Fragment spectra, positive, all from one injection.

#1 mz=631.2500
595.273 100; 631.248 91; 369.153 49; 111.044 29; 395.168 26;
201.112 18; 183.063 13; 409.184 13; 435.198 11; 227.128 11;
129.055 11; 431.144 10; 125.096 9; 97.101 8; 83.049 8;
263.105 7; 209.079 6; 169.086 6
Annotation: Ion formula probably C28H45ClNaO12+. tR 10.4 min.
Fragment ions: m/z 631.248 C28H45ClNaO12+ precursor; m/z 595.273 C28H44NaO12+ (loss of HCl); m/z 435.198 C21H32NaO8+ (loss of C7H13ClO4); m/z 431.144 C18H29ClNaO8+; m/z 409.184 C19H30NaO8+; m/z 395.168 C18H28NaO8+; m/z 369.153 C16H26NaO8+; m/z 227.128 C12H19O4+; m/z 209.079 C9H14NaO4+; m/z 201.112 C10H17O4+; m/z 183.063 C7H12NaO4+; m/z 169.086 C9H13O3+; m/z 129.055 C6H9O3+; m/z 125.096 C8H13O+; m/z 111.044 C6H7O2+; m/z 97.101 C7H13+; m/z 83.049 C5H7O+

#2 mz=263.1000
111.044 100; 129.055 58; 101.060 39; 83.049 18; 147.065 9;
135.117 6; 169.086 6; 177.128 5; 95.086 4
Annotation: By mass alone: 147.065 C6H11O4+, 129.055 C6H9O3+, 111.044 C6H7O2+, 101.060 C5H9O2+, 83.049 C5H7O+. No confident formula. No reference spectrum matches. tR 10.4 min.

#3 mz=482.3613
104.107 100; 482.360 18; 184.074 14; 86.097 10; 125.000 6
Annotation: Probably LPC O-16:0, C24H52NO6P, as [M+H]+. tR 10.4 min.
Fragment ions: m/z 482.360 C24H53NO6P+ precursor; m/z 184.074 C5H15NO4P+; m/z 125.000 C2H6O4P+; m/z 104.107 C5H14NO+; m/z 86.097 C5H12N+

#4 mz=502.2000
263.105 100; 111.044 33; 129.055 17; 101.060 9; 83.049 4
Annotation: By mass alone: 129.055 C6H9O3+, 111.044 C6H7O2+, 101.060 C5H9O2+. Ranked ion formulas (unconfirmed): C26H33NO7P+, score 0.41. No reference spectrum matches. tR 10.4 min.

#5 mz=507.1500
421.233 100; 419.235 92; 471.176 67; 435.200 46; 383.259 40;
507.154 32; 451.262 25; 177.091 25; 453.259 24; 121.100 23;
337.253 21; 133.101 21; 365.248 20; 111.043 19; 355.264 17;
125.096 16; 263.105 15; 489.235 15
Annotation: By mass alone: 133.101 C10H13+, 125.096 C8H13O+. No confident formula. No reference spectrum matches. tR 10.4 min.

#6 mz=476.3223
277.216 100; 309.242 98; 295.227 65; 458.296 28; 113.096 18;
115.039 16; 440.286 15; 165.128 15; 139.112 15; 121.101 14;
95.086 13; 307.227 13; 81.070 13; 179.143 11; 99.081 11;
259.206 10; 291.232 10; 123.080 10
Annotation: Ion formula probably C24H46NO8+. This scan alone may not settle the call. tR 10.4 min.
Fragment ions: m/z 309.242 C19H33O3+ (loss of C5H13NO5); m/z 295.227 C18H31O3+ (loss of C6H15NO5); m/z 259.206 C18H27O+; m/z 179.143 C12H19O+; m/z 165.128 C11H17O+; m/z 139.112 C9H15O+; m/z 123.080 C8H11O+; m/z 121.101 C9H13+; m/z 115.039 C5H7O3+; m/z 113.096 C7H13O+; m/z 99.081 C6H11O+; m/z 95.086 C7H11+; m/z 81.070 C6H9+

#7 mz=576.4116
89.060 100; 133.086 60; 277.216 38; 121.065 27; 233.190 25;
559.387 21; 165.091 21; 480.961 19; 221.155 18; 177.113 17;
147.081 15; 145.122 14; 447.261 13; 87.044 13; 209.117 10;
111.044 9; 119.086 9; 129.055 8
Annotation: Tentatively CCCCCCCCc1ccc(OCCOCCOCCOCCOCCOCCOCCOCCO)cc1 or a related isomer (C30H54O9, [M+NH4]+). tR 10.4 min.
Candidates for C30H54O9 [M+NH4]+, with the chance of each: CCCCCCCCc1ccc(OCCOCCOCCOCCOCCOCCOCCOCCO)cc1 (0.09); Anapoe-X-114, CC(C)(C)CC(C)(C)c1ccc(OCCOCCOCCOCCOCCOCCOCCOCCO)cc1 (0.09); not listed (0.82)
Fragment ions: m/z 447.261 C22H39O9+ (loss of C8H19N); m/z 277.216 C18H29O2+; m/z 233.190 C16H25O+; m/z 209.117 C12H17O3+; m/z 177.113 C8H17O4+; m/z 165.091 C10H13O2+; m/z 147.081 C10H11O+; m/z 145.122 C8H17O2+; m/z 133.086 C6H13O3+; m/z 129.055 C6H9O3+; m/z 121.065 C8H9O+; m/z 119.086 C9H11+; m/z 111.044 C6H7O2+; m/z 89.060 C4H9O2+; m/z 87.044 C4H7O2+

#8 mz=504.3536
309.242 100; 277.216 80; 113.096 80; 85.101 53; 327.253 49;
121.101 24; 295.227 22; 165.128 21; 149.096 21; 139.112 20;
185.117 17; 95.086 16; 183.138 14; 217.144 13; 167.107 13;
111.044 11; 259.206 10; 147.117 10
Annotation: Likely formula C26H46O8 ([M+NH4]+, ion C26H50NO8+). tR 10.4 min.
Fragment ions: m/z 327.253 C19H35O4+ (loss of C7H15NO4); m/z 309.242 C19H33O3+ (loss of C7H17NO5); m/z 295.227 C18H31O3+; m/z 277.216 C18H29O2+; m/z 259.206 C18H27O+; m/z 217.144 C11H21O4+; m/z 185.117 C10H17O3+; m/z 183.138 C11H19O2+; m/z 167.107 C10H15O2+; m/z 165.128 C11H17O+; m/z 149.096 C10H13O+; m/z 147.117 C11H15+; m/z 139.112 C9H15O+; m/z 121.101 C9H13+; m/z 113.096 C7H13O+; m/z 111.044 C6H7O2+; m/z 95.086 C7H11+; m/z 85.101 C6H13+

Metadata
Source given for the study: environmental samples
MS platform: Q Exactive
Material: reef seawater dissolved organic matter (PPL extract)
Setting: coral reef, Moorea
Extract: solid-phase extraction (PPL)
Title: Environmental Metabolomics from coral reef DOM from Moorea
